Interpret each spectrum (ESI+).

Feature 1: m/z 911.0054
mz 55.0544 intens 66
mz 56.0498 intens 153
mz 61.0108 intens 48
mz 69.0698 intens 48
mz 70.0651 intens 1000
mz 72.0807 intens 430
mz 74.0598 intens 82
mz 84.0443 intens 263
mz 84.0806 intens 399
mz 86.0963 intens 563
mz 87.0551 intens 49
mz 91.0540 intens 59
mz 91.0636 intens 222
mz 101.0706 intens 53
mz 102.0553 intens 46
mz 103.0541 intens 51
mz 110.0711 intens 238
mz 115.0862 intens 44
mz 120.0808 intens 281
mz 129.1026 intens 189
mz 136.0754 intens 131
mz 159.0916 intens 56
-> Low-mass fragments fit 159.0916 C10H11N2+, 136.0754 C8H10NO+, 129.1026 C6H13N2O+, 120.0808 C8H10N+, 110.0711 C5H8N3+, 103.0541 C8H7+, 101.0706 C4H9N2O+, 91.0540 C7H7+, 86.0963 C5H12N+, 84.0806 C5H10N+, 84.0443 C4H6NO+, 74.0598 C3H8NO+, 72.0807 C4H10N+, 70.0651 C4H8N+, 56.0498 C3H6N+, 55.0544 C4H7+. Often a marker: 120.0808 (phenylalanine immonium), 110.0711 (histidine immonium), 86.0963 (leucine or isoleucine immonium); isomers are possible. tR 5.4 min.

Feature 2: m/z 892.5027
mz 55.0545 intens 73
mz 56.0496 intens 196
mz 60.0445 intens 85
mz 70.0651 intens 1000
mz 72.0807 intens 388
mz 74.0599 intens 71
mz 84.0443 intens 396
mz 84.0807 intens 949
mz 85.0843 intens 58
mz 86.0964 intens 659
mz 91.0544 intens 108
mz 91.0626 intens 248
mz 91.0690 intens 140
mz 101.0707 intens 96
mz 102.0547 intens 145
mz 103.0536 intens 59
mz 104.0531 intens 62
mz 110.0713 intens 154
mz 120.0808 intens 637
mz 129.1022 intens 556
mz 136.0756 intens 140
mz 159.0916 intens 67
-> Low-mass fragments fit 159.0916 C10H11N2+, 136.0756 C8H10NO+, 129.1022 C6H13N2O+, 120.0808 C8H10N+, 110.0713 C5H8N3+, 103.0536 C8H7+, 102.0547 C4H8NO2+, 101.0707 C4H9N2O+, 91.0544 C7H7+, 86.0964 C5H12N+, 84.0807 C5H10N+, 84.0443 C4H6NO+, 74.0599 C3H8NO+, 72.0807 C4H10N+, 70.0651 C4H8N+, 60.0445 C2H6NO+, 56.0496 C3H6N+, 55.0545 C4H7+. Often a marker: 120.0808 (phenylalanine immonium), 110.0713 (histidine immonium), 86.0964 (leucine or isoleucine immonium); isomers are possible. tR 5.4 min.

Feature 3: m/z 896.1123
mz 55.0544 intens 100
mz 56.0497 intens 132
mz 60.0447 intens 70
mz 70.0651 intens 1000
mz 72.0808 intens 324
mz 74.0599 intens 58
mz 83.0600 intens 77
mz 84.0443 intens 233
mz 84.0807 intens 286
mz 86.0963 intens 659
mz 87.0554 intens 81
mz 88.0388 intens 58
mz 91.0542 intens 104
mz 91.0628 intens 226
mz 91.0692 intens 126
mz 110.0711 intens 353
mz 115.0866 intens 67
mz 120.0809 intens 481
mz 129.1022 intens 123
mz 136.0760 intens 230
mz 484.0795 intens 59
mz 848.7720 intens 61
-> Low-mass fragments fit 136.0760 C8H10NO+, 129.1022 C6H13N2O+, 120.0809 C8H10N+, 115.0866 C5H11N2O+, 110.0711 C5H8N3+, 91.0542 C7H7+, 88.0388 C3H6NO2+, 87.0554 C3H7N2O+, 86.0963 C5H12N+, 84.0807 C5H10N+, 84.0443 C4H6NO+, 83.0600 C4H7N2+, 74.0599 C3H8NO+, 72.0808 C4H10N+, 70.0651 C4H8N+, 60.0447 C2H6NO+, 56.0497 C3H6N+, 55.0544 C4H7+. Often a marker: 136.0760 (tyrosine immonium), 120.0809 (phenylalanine immonium), 110.0711 (histidine immonium); isomers are possible. tR 5.4 min.

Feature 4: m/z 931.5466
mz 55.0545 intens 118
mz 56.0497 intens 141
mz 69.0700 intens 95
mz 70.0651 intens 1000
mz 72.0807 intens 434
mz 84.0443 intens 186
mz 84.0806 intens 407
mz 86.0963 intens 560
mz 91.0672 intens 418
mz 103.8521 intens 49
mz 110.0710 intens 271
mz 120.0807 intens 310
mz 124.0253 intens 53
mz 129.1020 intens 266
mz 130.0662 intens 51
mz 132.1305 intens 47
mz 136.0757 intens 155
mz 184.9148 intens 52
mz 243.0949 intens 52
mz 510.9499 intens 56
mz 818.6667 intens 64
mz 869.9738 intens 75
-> Low-mass fragments fit 136.0757 C8H10NO+, 129.1020 C6H13N2O+, 120.0807 C8H10N+, 110.0710 C5H8N3+, 86.0963 C5H12N+, 84.0806 C5H10N+, 84.0443 C4H6NO+, 72.0807 C4H10N+, 70.0651 C4H8N+, 69.0700 C5H9+, 56.0497 C3H6N+, 55.0545 C4H7+. Often a marker: 136.0757 (tyrosine immonium), 120.0807 (phenylalanine immonium), 110.0710 (histidine immonium); isomers are possible. tR 5.4 min.

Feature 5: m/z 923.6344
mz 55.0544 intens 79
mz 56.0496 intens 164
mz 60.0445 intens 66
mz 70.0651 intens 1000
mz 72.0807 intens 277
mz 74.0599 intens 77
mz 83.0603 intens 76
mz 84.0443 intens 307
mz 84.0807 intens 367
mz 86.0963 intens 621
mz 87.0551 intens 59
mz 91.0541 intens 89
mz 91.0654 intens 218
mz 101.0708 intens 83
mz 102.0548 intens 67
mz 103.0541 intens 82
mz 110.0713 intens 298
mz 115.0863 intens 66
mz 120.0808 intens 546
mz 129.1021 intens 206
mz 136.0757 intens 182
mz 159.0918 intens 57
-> Low-mass fragments fit 159.0918 C10H11N2+, 136.0757 C8H10NO+, 129.1021 C6H13N2O+, 120.0808 C8H10N+, 115.0863 C5H11N2O+, 110.0713 C5H8N3+, 103.0541 C8H7+, 102.0548 C4H8NO2+, 101.0708 C4H9N2O+, 91.0541 C7H7+, 87.0551 C3H7N2O+, 86.0963 C5H12N+, 84.0807 C5H10N+, 84.0443 C4H6NO+, 83.0603 C4H7N2+, 74.0599 C3H8NO+, 72.0807 C4H10N+, 70.0651 C4H8N+, 60.0445 C2H6NO+, 56.0496 C3H6N+, 55.0544 C4H7+. Often a marker: 136.0757 (tyrosine immonium), 120.0808 (phenylalanine immonium), 110.0713 (histidine immonium); isomers are possible. tR 5.3 min.

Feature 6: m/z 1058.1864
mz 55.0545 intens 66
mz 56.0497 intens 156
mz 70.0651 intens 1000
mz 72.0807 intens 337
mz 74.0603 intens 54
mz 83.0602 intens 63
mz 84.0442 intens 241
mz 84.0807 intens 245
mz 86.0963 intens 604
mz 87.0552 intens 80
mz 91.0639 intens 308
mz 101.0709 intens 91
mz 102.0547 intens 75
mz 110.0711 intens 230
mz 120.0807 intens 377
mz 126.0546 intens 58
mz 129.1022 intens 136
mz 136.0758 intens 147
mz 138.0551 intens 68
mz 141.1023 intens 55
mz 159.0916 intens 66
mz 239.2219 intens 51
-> Low-mass fragments fit 159.0916 C10H11N2+, 141.1023 C7H13N2O+, 138.0551 C7H8NO2+, 136.0758 C8H10NO+, 129.1022 C6H13N2O+, 126.0546 C6H8NO2+, 120.0807 C8H10N+, 110.0711 C5H8N3+, 102.0547 C4H8NO2+, 101.0709 C4H9N2O+, 87.0552 C3H7N2O+, 86.0963 C5H12N+, 84.0807 C5H10N+, 84.0442 C4H6NO+, 83.0602 C4H7N2+, 74.0603 C3H8NO+, 72.0807 C4H10N+, 70.0651 C4H8N+, 56.0497 C3H6N+, 55.0545 C4H7+. Often a marker: 120.0807 (phenylalanine immonium), 110.0711 (histidine immonium), 86.0963 (leucine or isoleucine immonium); isomers are possible. tR 5.4 min.

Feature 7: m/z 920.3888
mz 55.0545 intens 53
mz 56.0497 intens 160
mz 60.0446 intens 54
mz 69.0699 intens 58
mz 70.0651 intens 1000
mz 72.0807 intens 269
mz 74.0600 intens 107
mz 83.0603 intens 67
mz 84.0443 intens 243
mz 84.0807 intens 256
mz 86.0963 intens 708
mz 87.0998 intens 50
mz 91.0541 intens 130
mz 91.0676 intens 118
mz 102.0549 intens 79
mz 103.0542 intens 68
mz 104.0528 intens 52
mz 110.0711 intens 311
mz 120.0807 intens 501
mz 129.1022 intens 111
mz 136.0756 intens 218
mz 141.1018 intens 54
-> Low-mass fragments fit 141.1018 C7H13N2O+, 136.0756 C8H10NO+, 129.1022 C6H13N2O+, 120.0807 C8H10N+, 110.0711 C5H8N3+, 103.0542 C8H7+, 102.0549 C4H8NO2+, 91.0541 C7H7+, 86.0963 C5H12N+, 84.0807 C5H10N+, 84.0443 C4H6NO+, 83.0603 C4H7N2+, 74.0600 C3H8NO+, 72.0807 C4H10N+, 70.0651 C4H8N+, 69.0699 C5H9+, 60.0446 C2H6NO+, 56.0497 C3H6N+, 55.0545 C4H7+. Often a marker: 136.0756 (tyrosine immonium), 120.0807 (phenylalanine immonium), 110.0711 (histidine immonium); isomers are possible. tR 5.3 min.

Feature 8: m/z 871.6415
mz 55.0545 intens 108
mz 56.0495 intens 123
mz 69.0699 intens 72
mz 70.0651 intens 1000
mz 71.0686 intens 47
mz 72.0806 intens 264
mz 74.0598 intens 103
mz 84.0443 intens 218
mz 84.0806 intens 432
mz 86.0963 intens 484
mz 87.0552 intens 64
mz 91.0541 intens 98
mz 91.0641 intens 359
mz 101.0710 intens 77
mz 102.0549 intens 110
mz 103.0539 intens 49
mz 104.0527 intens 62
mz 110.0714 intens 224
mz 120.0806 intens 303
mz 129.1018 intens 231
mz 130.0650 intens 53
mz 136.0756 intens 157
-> Low-mass fragments fit 136.0756 C8H10NO+, 130.0650 C9H8N+, 129.1018 C6H13N2O+, 120.0806 C8H10N+, 110.0714 C5H8N3+, 102.0549 C4H8NO2+, 101.0710 C4H9N2O+, 91.0541 C7H7+, 87.0552 C3H7N2O+, 86.0963 C5H12N+, 84.0806 C5H10N+, 84.0443 C4H6NO+, 74.0598 C3H8NO+, 72.0806 C4H10N+, 70.0651 C4H8N+, 69.0699 C5H9+, 56.0495 C3H6N+, 55.0545 C4H7+. Often a marker: 136.0756 (tyrosine immonium), 120.0806 (phenylalanine immonium), 110.0714 (histidine immonium); isomers are possible. tR 5.4 min.

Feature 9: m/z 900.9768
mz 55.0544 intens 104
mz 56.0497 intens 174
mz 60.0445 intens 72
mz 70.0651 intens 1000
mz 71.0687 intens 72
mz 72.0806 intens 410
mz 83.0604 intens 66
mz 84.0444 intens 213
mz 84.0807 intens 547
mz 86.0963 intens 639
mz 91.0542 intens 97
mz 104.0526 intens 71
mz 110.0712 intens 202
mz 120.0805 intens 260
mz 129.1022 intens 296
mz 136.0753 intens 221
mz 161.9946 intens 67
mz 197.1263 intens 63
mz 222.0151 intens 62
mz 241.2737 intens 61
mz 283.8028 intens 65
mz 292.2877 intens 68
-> Low-mass fragments fit 136.0753 C8H10NO+, 129.1022 C6H13N2O+, 120.0805 C8H10N+, 110.0712 C5H8N3+, 91.0542 C7H7+, 86.0963 C5H12N+, 84.0807 C5H10N+, 84.0444 C4H6NO+, 83.0604 C4H7N2+, 72.0806 C4H10N+, 70.0651 C4H8N+, 60.0445 C2H6NO+, 56.0497 C3H6N+, 55.0544 C4H7+. Often a marker: 136.0753 (tyrosine immonium), 120.0805 (phenylalanine immonium), 110.0712 (histidine immonium); isomers are possible. tR 5.5 min.

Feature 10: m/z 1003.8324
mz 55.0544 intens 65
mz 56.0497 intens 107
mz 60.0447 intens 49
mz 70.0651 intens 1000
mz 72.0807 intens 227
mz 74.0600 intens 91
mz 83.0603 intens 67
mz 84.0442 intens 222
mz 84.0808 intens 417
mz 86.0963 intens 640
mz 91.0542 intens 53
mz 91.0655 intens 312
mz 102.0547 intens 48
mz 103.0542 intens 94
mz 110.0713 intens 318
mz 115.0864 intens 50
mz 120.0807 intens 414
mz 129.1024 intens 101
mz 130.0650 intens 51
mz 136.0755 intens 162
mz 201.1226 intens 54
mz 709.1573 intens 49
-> Low-mass fragments fit 136.0755 C8H10NO+, 130.0650 C9H8N+, 129.1024 C6H13N2O+, 120.0807 C8H10N+, 115.0864 C5H11N2O+, 110.0713 C5H8N3+, 103.0542 C8H7+, 91.0542 C7H7+, 86.0963 C5H12N+, 84.0808 C5H10N+, 84.0442 C4H6NO+, 83.0603 C4H7N2+, 74.0600 C3H8NO+, 72.0807 C4H10N+, 70.0651 C4H8N+, 56.0497 C3H6N+, 55.0544 C4H7+. Often a marker: 136.0755 (tyrosine immonium), 120.0807 (phenylalanine immonium), 110.0713 (histidine immonium); isomers are possible. tR 5.3 min.

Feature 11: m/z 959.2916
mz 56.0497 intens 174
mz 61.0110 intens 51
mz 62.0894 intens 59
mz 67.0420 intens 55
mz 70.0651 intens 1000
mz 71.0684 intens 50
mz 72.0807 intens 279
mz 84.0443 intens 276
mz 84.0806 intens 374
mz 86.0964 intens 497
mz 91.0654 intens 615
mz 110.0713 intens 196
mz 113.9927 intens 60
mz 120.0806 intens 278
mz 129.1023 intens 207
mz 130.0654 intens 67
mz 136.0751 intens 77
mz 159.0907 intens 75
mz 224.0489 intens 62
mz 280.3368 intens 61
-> Low-mass fragments fit 130.0654 C9H8N+, 129.1023 C6H13N2O+, 120.0806 C8H10N+, 110.0713 C5H8N3+, 86.0964 C5H12N+, 84.0806 C5H10N+, 84.0443 C4H6NO+, 72.0807 C4H10N+, 70.0651 C4H8N+, 56.0497 C3H6N+. Often a marker: 120.0806 (phenylalanine immonium), 110.0713 (histidine immonium), 86.0964 (leucine or isoleucine immonium); isomers are possible. tR 5.5 min.

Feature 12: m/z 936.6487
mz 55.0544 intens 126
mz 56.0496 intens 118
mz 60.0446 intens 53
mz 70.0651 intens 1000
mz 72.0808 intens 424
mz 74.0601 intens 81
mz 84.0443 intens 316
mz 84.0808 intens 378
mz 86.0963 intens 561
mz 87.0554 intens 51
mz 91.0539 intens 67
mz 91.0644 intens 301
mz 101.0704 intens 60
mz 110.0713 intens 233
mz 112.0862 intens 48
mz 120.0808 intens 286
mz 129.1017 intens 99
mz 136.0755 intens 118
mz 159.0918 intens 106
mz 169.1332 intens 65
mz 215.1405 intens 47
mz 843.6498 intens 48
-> Low-mass fragments fit 169.1332 C9H17N2O+, 159.0918 C10H11N2+, 136.0755 C8H10NO+, 129.1017 C6H13N2O+, 120.0808 C8H10N+, 110.0713 C5H8N3+, 101.0704 C4H9N2O+, 91.0539 C7H7+, 87.0554 C3H7N2O+, 86.0963 C5H12N+, 84.0808 C5H10N+, 84.0443 C4H6NO+, 74.0601 C3H8NO+, 72.0808 C4H10N+, 70.0651 C4H8N+, 60.0446 C2H6NO+, 56.0496 C3H6N+, 55.0544 C4H7+. Often a marker: 120.0808 (phenylalanine immonium), 110.0713 (histidine immonium), 86.0963 (leucine or isoleucine immonium); isomers are possible. tR 5.4 min.

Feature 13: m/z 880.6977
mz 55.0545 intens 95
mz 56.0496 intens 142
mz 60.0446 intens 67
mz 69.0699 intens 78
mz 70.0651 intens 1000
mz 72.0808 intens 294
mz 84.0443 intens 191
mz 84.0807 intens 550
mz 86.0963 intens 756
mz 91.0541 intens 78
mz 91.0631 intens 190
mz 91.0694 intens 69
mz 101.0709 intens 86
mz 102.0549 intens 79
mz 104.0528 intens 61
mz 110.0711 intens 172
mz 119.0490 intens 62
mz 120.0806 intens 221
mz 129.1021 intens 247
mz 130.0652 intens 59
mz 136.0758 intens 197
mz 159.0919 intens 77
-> Low-mass fragments fit 159.0919 C10H11N2+, 136.0758 C8H10NO+, 130.0652 C9H8N+, 129.1021 C6H13N2O+, 120.0806 C8H10N+, 110.0711 C5H8N3+, 102.0549 C4H8NO2+, 101.0709 C4H9N2O+, 91.0541 C7H7+, 86.0963 C5H12N+, 84.0807 C5H10N+, 84.0443 C4H6NO+, 72.0808 C4H10N+, 70.0651 C4H8N+, 69.0699 C5H9+, 60.0446 C2H6NO+, 56.0496 C3H6N+, 55.0545 C4H7+. Often a marker: 136.0758 (tyrosine immonium), 120.0806 (phenylalanine immonium), 110.0711 (histidine immonium); isomers are possible. tR 5.5 min.

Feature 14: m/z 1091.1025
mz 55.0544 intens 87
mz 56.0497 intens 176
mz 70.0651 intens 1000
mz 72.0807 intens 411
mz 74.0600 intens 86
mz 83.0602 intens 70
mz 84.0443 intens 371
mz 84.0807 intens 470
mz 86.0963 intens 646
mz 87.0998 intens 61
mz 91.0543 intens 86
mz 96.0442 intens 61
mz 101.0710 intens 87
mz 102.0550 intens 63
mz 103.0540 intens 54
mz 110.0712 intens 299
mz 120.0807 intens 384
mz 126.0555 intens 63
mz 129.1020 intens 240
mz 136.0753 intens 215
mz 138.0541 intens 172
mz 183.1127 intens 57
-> Low-mass fragments fit 136.0753 C8H10NO+, 129.1020 C6H13N2O+, 120.0807 C8H10N+, 110.0712 C5H8N3+, 103.0540 C8H7+, 102.0550 C4H8NO2+, 101.0710 C4H9N2O+, 96.0442 C5H6NO+, 91.0543 C7H7+, 86.0963 C5H12N+, 84.0807 C5H10N+, 84.0443 C4H6NO+, 83.0602 C4H7N2+, 74.0600 C3H8NO+, 72.0807 C4H10N+, 70.0651 C4H8N+, 56.0497 C3H6N+, 55.0544 C4H7+. Often a marker: 136.0753 (tyrosine immonium), 120.0807 (phenylalanine immonium), 110.0712 (histidine immonium); isomers are possible. tR 5.4 min.

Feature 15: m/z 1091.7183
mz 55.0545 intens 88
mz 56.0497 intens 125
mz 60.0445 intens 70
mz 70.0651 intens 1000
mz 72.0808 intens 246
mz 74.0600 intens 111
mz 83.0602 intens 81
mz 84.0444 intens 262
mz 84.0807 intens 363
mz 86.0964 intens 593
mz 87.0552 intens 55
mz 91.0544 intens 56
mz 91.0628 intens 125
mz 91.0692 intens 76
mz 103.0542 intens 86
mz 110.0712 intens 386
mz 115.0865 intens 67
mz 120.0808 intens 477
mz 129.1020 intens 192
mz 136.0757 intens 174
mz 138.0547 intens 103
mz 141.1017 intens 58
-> Low-mass fragments fit 138.0547 C7H8NO2+, 136.0757 C8H10NO+, 129.1020 C6H13N2O+, 120.0808 C8H10N+, 115.0865 C5H11N2O+, 110.0712 C5H8N3+, 103.0542 C8H7+, 91.0544 C7H7+, 87.0552 C3H7N2O+, 86.0964 C5H12N+, 84.0807 C5H10N+, 84.0444 C4H6NO+, 83.0602 C4H7N2+, 74.0600 C3H8NO+, 72.0808 C4H10N+, 70.0651 C4H8N+, 60.0445 C2H6NO+, 56.0497 C3H6N+, 55.0545 C4H7+. Often a marker: 136.0757 (tyrosine immonium), 120.0808 (phenylalanine immonium), 110.0712 (histidine immonium); isomers are possible. tR 5.3 min.

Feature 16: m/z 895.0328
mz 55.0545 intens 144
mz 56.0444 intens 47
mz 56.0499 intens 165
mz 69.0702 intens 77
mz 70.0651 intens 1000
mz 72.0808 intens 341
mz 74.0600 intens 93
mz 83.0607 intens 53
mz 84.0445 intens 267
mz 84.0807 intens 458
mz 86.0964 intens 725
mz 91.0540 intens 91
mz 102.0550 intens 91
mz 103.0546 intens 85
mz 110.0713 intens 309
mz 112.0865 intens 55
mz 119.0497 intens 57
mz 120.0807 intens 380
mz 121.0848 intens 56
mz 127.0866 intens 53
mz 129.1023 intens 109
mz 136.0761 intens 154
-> Low-mass fragments fit 136.0761 C8H10NO+, 129.1023 C6H13N2O+, 127.0866 C6H11N2O+, 120.0807 C8H10N+, 112.0865 C5H10N3+, 110.0713 C5H8N3+, 103.0546 C8H7+, 102.0550 C4H8NO2+, 91.0540 C7H7+, 86.0964 C5H12N+, 84.0807 C5H10N+, 84.0445 C4H6NO+, 83.0607 C4H7N2+, 74.0600 C3H8NO+, 72.0808 C4H10N+, 70.0651 C4H8N+, 69.0702 C5H9+, 56.0499 C3H6N+, 55.0545 C4H7+. Often a marker: 136.0761 (tyrosine immonium), 120.0807 (phenylalanine immonium), 110.0713 (histidine immonium); isomers are possible. tR 5.4 min.

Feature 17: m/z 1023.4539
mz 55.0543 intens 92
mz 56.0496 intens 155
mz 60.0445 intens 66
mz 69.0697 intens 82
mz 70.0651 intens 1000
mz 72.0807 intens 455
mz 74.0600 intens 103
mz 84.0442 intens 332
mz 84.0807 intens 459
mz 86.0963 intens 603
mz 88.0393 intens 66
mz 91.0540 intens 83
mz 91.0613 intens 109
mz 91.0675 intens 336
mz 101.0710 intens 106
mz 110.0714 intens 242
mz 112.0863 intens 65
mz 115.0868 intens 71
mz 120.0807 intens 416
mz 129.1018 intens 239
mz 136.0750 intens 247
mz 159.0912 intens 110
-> Low-mass fragments fit 159.0912 C10H11N2+, 129.1018 C6H13N2O+, 120.0807 C8H10N+, 115.0868 C5H11N2O+, 112.0863 C5H10N3+, 110.0714 C5H8N3+, 101.0710 C4H9N2O+, 91.0540 C7H7+, 88.0393 C3H6NO2+, 86.0963 C5H12N+, 84.0807 C5H10N+, 84.0442 C4H6NO+, 74.0600 C3H8NO+, 72.0807 C4H10N+, 70.0651 C4H8N+, 69.0697 C5H9+, 60.0445 C2H6NO+, 56.0496 C3H6N+, 55.0543 C4H7+. Often a marker: 120.0807 (phenylalanine immonium), 110.0714 (histidine immonium), 86.0963 (leucine or isoleucine immonium); isomers are possible. tR 5.4 min.

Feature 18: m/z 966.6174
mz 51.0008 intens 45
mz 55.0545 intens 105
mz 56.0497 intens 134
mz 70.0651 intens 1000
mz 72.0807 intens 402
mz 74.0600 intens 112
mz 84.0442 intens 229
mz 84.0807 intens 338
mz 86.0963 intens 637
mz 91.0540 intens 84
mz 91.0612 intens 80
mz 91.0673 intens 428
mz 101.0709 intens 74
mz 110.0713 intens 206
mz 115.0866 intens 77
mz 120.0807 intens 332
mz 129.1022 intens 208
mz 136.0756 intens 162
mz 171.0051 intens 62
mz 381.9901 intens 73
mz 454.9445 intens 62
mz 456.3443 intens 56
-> Low-mass fragments fit 136.0756 C8H10NO+, 129.1022 C6H13N2O+, 120.0807 C8H10N+, 115.0866 C5H11N2O+, 110.0713 C5H8N3+, 101.0709 C4H9N2O+, 91.0540 C7H7+, 86.0963 C5H12N+, 84.0807 C5H10N+, 84.0442 C4H6NO+, 74.0600 C3H8NO+, 72.0807 C4H10N+, 70.0651 C4H8N+, 56.0497 C3H6N+, 55.0545 C4H7+. Often a marker: 136.0756 (tyrosine immonium), 120.0807 (phenylalanine immonium), 110.0713 (histidine immonium); isomers are possible. tR 5.5 min.

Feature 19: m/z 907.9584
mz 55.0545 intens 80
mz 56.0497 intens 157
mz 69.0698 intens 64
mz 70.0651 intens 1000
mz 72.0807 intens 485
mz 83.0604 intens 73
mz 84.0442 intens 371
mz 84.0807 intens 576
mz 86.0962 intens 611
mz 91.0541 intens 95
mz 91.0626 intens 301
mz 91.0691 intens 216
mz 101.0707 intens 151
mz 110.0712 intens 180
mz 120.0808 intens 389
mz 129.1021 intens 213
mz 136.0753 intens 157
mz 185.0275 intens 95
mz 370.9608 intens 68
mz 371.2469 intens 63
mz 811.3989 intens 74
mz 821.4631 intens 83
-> Low-mass fragments fit 136.0753 C8H10NO+, 129.1021 C6H13N2O+, 120.0808 C8H10N+, 110.0712 C5H8N3+, 101.0707 C4H9N2O+, 91.0541 C7H7+, 86.0962 C5H12N+, 84.0807 C5H10N+, 84.0442 C4H6NO+, 83.0604 C4H7N2+, 72.0807 C4H10N+, 70.0651 C4H8N+, 69.0698 C5H9+, 56.0497 C3H6N+, 55.0545 C4H7+. Often a marker: 136.0753 (tyrosine immonium), 120.0808 (phenylalanine immonium), 110.0712 (histidine immonium); isomers are possible. tR 5.5 min.

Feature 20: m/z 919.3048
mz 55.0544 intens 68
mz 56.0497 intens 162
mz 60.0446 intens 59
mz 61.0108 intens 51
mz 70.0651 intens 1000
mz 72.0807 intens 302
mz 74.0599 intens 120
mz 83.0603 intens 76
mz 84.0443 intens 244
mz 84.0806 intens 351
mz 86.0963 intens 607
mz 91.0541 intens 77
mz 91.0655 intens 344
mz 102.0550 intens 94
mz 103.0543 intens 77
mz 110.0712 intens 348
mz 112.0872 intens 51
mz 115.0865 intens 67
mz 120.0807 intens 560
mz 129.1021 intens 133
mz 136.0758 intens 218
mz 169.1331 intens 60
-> Low-mass fragments fit 169.1331 C9H17N2O+, 136.0758 C8H10NO+, 129.1021 C6H13N2O+, 120.0807 C8H10N+, 115.0865 C5H11N2O+, 112.0872 C5H10N3+, 110.0712 C5H8N3+, 103.0543 C8H7+, 102.0550 C4H8NO2+, 91.0541 C7H7+, 86.0963 C5H12N+, 84.0806 C5H10N+, 84.0443 C4H6NO+, 83.0603 C4H7N2+, 74.0599 C3H8NO+, 72.0807 C4H10N+, 70.0651 C4H8N+, 60.0446 C2H6NO+, 56.0497 C3H6N+, 55.0544 C4H7+. Often a marker: 136.0758 (tyrosine immonium), 120.0807 (phenylalanine immonium), 110.0712 (histidine immonium); isomers are possible. tR 5.4 min.

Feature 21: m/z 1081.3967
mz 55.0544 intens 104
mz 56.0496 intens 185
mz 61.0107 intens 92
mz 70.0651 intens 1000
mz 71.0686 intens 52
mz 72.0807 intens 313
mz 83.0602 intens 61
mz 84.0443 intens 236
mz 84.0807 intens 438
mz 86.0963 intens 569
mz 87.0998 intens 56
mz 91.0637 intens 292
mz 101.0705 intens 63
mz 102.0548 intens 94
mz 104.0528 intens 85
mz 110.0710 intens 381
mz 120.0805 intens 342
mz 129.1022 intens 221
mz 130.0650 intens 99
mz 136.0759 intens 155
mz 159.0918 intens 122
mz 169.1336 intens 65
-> Low-mass fragments fit 169.1336 C9H17N2O+, 159.0918 C10H11N2+, 136.0759 C8H10NO+, 130.0650 C9H8N+, 129.1022 C6H13N2O+, 120.0805 C8H10N+, 110.0710 C5H8N3+, 102.0548 C4H8NO2+, 101.0705 C4H9N2O+, 86.0963 C5H12N+, 84.0807 C5H10N+, 84.0443 C4H6NO+, 83.0602 C4H7N2+, 72.0807 C4H10N+, 70.0651 C4H8N+, 56.0496 C3H6N+, 55.0544 C4H7+. Often a marker: 136.0759 (tyrosine immonium), 120.0805 (phenylalanine immonium), 110.0710 (histidine immonium); isomers are possible. tR 5.5 min.

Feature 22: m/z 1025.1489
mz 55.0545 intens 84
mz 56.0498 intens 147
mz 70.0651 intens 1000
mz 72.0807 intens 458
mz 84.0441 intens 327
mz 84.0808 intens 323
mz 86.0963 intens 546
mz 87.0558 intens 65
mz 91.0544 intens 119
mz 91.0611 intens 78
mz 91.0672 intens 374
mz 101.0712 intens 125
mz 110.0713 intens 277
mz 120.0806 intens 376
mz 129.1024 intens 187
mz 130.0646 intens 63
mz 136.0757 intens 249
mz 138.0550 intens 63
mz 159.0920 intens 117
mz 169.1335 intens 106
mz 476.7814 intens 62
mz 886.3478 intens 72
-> Low-mass fragments fit 169.1335 C9H17N2O+, 159.0920 C10H11N2+, 138.0550 C7H8NO2+, 136.0757 C8H10NO+, 130.0646 C9H8N+, 129.1024 C6H13N2O+, 120.0806 C8H10N+, 110.0713 C5H8N3+, 101.0712 C4H9N2O+, 91.0544 C7H7+, 87.0558 C3H7N2O+, 86.0963 C5H12N+, 84.0808 C5H10N+, 84.0441 C4H6NO+, 72.0807 C4H10N+, 70.0651 C4H8N+, 56.0498 C3H6N+, 55.0545 C4H7+. Often a marker: 136.0757 (tyrosine immonium), 120.0806 (phenylalanine immonium), 110.0713 (histidine immonium); isomers are possible. tR 5.4 min.

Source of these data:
Species: Mus musculus
Acquired on: Q Exactive
Sample metadata: extract: 70% methanol; material: kidney; genotype: Baat knockout
Study: BAAT knockout mouse metabolome
